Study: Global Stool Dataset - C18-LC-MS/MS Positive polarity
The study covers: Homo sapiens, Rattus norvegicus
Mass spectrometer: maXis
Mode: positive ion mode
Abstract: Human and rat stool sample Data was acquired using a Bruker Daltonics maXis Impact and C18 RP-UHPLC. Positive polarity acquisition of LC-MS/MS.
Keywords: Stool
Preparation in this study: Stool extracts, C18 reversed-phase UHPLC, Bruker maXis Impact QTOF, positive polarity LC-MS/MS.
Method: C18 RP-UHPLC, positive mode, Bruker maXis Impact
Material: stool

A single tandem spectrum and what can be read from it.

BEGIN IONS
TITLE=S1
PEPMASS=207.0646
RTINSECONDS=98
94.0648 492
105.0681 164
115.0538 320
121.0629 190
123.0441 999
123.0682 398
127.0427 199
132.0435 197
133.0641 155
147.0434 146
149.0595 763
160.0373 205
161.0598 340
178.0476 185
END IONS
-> Composition C11H11O4+; not identified further.
